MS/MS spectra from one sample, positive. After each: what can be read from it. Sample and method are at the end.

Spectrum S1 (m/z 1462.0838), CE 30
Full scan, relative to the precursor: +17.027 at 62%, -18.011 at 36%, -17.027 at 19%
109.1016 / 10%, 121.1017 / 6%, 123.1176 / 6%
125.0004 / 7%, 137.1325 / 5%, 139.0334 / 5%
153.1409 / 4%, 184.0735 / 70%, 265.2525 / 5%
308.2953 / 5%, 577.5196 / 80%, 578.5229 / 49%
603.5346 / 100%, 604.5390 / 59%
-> Best ion formula, uncertain: C78H156N2NaO16P2+. This ion alone may not settle the call. Some main peaks are unassigned, so the spectrum may be mixed. It comes off at 2.9 min.

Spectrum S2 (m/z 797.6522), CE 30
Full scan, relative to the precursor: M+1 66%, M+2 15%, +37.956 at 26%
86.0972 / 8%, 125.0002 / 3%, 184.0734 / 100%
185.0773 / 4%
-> Ion formula C46H90N2O6P+; adduct and structure open. It comes off at 2.9 min.

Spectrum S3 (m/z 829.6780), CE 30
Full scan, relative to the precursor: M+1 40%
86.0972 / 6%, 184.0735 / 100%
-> Best ion formula, uncertain: C47H94N2O7P+. It comes off at 2.9 min.
Fragment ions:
  86.0972: C5H12N+
  184.0735: C5H15NO4P+

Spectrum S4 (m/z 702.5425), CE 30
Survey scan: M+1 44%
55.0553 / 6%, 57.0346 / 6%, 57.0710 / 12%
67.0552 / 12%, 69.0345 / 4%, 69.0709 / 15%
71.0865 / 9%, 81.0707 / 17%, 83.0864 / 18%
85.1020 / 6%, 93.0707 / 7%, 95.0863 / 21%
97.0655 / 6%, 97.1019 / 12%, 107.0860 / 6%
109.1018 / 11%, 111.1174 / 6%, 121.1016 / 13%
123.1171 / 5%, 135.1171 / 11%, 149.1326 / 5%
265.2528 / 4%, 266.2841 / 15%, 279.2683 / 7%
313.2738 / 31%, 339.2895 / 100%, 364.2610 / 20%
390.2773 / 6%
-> Ion formula C39H77NO7P+; adduct and structure open. It comes off at 2.9 min.

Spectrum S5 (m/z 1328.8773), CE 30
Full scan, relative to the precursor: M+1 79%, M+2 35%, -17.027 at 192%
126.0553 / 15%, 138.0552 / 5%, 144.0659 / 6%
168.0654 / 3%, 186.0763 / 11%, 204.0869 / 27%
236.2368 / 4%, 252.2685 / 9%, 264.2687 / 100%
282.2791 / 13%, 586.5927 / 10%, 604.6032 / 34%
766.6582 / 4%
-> Ion formula C66H126N3O23+; adduct and structure open. This ion alone may not settle the call. It comes off at 2.9 min.

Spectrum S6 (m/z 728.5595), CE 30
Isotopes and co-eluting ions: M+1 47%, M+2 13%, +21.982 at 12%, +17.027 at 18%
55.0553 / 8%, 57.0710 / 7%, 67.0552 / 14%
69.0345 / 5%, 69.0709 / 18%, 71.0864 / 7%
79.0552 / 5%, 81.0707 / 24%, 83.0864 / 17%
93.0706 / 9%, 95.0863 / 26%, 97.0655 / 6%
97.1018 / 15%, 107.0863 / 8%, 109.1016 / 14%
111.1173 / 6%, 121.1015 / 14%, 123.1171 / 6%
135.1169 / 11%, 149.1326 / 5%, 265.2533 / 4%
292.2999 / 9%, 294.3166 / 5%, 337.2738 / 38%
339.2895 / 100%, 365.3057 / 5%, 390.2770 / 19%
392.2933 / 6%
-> Ion formula C41H79NO7P+; adduct and structure open. It comes off at 3.0 min.

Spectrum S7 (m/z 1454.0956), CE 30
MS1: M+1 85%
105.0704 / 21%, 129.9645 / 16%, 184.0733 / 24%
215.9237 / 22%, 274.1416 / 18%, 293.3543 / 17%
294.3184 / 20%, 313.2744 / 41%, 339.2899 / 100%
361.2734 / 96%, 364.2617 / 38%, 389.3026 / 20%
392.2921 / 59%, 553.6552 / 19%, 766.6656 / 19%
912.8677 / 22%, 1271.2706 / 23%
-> Best ion formula, uncertain: C80H156N2NaO14P2+. It comes off at 3.0 min.
Fragment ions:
  105.0704: C8H9+
  184.0733: C9H12O4+•
  215.9237: C3HNNaO5P2+
  294.3184: C20H40N+
  313.2744: C19H37O3+
  339.2899: C19H40NaO3+
  361.2734: C21H38NaO3+
  389.3026: C20H41N2O5+

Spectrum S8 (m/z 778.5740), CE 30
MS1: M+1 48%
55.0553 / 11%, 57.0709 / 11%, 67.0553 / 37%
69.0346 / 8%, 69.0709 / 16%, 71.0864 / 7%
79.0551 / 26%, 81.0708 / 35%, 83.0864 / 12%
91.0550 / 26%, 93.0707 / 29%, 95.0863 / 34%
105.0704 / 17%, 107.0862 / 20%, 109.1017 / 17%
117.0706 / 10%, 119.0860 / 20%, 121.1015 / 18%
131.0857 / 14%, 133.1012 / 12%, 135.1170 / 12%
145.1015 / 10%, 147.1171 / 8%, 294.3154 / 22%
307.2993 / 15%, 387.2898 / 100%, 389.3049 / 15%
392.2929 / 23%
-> Ion formula C45H81NO7P+; adduct and structure open. Likely class: Glycerophospholipids. It comes off at 3.0 min.
Fragment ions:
  55.0553: C4H7+
  57.0709: C4H9+
  67.0553: C5H7+
  69.0346: C4H5O+
  69.0709: C5H9+
  71.0864: C5H11+
  79.0551: C6H7+
  81.0708: C6H9+
  83.0864: C6H11+
  91.0550: C7H7+
  93.0707: C7H9+
  95.0863: C7H11+
  105.0704: C8H9+
  107.0862: C8H11+
  109.1017: C8H13+
  117.0706: C9H9+
  119.0860: C9H11+
  121.1015: C9H13+
  131.0857: C10H11+
  133.1012: C10H13+
  135.1170: C10H15+
  145.1015: C11H13+
  147.1171: C11H15+
  392.2929: C24H40O4+•

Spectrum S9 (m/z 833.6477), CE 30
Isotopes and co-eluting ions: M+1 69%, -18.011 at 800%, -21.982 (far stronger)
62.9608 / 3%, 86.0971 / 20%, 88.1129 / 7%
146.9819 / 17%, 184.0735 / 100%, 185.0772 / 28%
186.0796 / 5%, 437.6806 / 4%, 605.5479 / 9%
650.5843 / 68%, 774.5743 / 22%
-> Best ion formula, uncertain: C47H91N2NaO6P+. It comes off at 3.0 min.
Fragment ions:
  86.0971: C5H12N+
  88.1129: C5H14N+

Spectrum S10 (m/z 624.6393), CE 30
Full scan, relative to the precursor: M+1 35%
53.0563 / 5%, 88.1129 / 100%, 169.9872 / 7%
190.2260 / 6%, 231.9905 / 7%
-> Candidate ion formulas, none certain: C39H82N3O2+ (score 0.12, explains 50%). It comes off at 3.0 min.

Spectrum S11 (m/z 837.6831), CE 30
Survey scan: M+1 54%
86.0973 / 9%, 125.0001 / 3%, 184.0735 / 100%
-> Ion C49H94N2O6P+, likely [M+H]+ of C49H93N2O6P; structure open. It comes off at 3.0 min.
Fragment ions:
  86.0973: C5H12N+
  184.0735: C5H15NO4P+

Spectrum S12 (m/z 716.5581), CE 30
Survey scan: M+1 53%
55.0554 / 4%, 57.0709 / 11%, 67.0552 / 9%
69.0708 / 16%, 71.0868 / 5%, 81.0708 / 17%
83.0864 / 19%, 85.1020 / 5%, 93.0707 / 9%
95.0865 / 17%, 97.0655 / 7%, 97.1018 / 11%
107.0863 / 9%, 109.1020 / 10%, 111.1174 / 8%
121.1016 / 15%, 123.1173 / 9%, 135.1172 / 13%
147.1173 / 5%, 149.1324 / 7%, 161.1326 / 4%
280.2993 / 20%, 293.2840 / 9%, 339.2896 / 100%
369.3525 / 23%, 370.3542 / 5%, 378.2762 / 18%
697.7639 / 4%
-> Ion formula C40H79NO7P+; adduct and structure open. Likely class: Glycerophospholipids. It comes off at 3.0 min.
Fragment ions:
  55.0554: C4H7+
  57.0709: C4H9+
  67.0552: C5H7+
  69.0708: C5H9+
  71.0868: C5H11+
  81.0708: C6H9+
  83.0864: C6H11+
  85.1020: C6H13+
  93.0707: C7H9+
  95.0865: C7H11+
  97.0655: C6H9O+
  97.1018: C7H13+
  107.0863: C8H11+
  109.1020: C8H13+
  111.1174: C8H15+
  121.1016: C9H13+
  123.1173: C9H15+
  135.1172: C10H15+
  147.1173: C11H15+
  149.1324: C11H17+
  161.1326: C12H17+
  369.3525: C27H45+

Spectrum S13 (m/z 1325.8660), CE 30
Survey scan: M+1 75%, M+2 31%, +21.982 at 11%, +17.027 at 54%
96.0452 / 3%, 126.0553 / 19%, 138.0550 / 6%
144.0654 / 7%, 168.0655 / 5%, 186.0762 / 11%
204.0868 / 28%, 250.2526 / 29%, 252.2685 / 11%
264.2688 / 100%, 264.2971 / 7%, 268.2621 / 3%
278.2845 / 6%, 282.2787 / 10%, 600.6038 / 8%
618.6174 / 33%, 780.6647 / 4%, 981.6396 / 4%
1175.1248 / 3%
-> Best ion formula, uncertain: C67H125N2O23+. This scan alone may not settle the call. It comes off at 3.0 min.

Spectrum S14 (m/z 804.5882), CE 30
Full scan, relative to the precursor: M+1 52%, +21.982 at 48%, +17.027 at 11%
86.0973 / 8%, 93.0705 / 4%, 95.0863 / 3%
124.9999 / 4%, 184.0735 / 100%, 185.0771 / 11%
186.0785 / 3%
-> Best ion formula, uncertain: C47H83NO7P+. It comes off at 3.0 min.
Fragment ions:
  86.0973: C5H12N+
  184.0735: C5H15NO4P+

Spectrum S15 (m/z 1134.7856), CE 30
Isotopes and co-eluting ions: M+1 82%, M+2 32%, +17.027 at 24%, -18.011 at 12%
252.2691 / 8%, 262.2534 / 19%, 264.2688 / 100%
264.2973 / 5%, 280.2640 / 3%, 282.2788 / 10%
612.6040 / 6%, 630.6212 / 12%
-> Ion formula C60H112NO18+; adduct and structure open. This scan alone may not settle the call. It comes off at 3.0 min.

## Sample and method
Source: Homo sapiens
Instrument: Thermo Q Exactive Orbitrap
Study design: Untargeted lipidomics of whole blood from patients with maple syrup urine disease (MSUD), MSUD patients after liver transplantation, and healthy controls. The study asks how blood lipid profiles differ between these groups.
Sample: material: whole blood; clinical group: healthy control; extract: methanol; method: reversed-phase C18, positive mode; chromatography: Reversed phase; Phenomenex Kinetex C18 (30 x 2.1mm,1.7um)
Study: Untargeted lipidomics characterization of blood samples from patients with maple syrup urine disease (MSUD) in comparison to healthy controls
